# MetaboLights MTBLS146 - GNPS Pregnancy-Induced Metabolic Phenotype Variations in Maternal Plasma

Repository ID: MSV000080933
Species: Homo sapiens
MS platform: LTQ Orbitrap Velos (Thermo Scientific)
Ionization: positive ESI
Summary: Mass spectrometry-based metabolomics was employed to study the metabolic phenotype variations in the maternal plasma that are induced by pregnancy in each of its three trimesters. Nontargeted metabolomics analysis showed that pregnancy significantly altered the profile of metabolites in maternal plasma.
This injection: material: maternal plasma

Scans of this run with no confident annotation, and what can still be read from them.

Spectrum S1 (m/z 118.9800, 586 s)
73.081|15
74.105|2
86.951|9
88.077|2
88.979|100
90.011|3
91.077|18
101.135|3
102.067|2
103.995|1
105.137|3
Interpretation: Likely inorganic or metal-containing ion. This scan alone may not settle the call.

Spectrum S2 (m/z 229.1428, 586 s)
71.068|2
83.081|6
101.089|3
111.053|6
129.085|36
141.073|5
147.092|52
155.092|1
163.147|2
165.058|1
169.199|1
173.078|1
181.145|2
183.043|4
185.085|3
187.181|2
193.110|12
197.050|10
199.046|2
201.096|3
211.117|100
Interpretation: Tentative composition C12H21O4+. This scan alone may not settle the call. Much of the strong signal is not assigned to this ion.

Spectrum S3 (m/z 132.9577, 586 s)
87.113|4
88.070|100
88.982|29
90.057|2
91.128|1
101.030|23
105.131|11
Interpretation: Likely inorganic or metal-containing ion. This scan alone may not settle the call.

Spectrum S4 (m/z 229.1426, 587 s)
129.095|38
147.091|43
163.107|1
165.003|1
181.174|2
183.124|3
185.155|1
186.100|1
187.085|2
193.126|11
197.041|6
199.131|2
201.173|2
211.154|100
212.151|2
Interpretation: Tentative composition C12H21O4+. This scan alone may not settle the call. Much of the strong signal is not assigned to this ion.

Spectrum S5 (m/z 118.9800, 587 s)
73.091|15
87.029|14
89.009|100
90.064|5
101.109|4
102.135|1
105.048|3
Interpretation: Likely inorganic or metal-containing ion. This scan alone may not settle the call.

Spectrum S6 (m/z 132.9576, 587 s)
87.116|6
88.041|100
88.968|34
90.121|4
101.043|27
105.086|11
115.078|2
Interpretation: Likely inorganic or metal-containing ion. This scan alone may not settle the call.

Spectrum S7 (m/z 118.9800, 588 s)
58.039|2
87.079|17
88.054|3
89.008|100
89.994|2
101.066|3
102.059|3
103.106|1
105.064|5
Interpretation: Likely inorganic or metal-containing ion. This scan alone may not settle the call.

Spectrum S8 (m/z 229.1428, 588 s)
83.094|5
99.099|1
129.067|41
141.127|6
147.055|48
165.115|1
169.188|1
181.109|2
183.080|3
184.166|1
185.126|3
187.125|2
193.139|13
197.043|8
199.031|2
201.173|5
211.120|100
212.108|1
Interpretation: Ion formula C12H21O4+; adduct and structure open. This scan alone may not settle the call. Much of the strong signal is not assigned to this ion.

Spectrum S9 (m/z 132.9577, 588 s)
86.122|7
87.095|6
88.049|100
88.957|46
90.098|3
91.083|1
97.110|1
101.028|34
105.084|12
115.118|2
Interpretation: Likely inorganic or metal-containing ion. This scan alone may not settle the call.

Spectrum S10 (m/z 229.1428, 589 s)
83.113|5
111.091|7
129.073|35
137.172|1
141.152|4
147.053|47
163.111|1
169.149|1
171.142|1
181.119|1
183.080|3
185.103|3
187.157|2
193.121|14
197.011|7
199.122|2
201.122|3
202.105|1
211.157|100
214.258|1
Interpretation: Ion formula C12H21O4+; adduct and structure open. This scan alone may not settle the call. Much of the strong signal is not assigned to this ion.

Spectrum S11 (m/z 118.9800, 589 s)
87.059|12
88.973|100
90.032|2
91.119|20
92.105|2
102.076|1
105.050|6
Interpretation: Likely inorganic or metal-containing ion. This scan alone may not settle the call.

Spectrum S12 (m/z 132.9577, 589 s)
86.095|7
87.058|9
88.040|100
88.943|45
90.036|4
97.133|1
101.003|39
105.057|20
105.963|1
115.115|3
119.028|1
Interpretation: Likely inorganic or metal-containing ion. This scan alone may not settle the call.

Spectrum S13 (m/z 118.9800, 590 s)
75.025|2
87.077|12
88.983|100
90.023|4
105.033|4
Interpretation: Likely inorganic or metal-containing ion. This scan alone may not settle the call.

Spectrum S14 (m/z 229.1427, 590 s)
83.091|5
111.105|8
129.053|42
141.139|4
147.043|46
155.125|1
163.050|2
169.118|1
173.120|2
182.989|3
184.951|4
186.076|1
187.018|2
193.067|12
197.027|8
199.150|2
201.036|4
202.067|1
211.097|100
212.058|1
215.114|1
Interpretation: Tentative composition C12H21O4+. This scan alone may not settle the call. Much of the strong signal is not assigned to this ion.

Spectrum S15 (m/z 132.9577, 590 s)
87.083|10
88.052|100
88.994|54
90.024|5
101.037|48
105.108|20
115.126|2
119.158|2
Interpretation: Likely inorganic or metal-containing ion. This scan alone may not settle the call.

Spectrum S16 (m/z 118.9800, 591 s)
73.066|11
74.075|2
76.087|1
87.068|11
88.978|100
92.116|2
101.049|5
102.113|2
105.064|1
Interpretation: Likely inorganic or metal-containing ion. This scan alone may not settle the call.
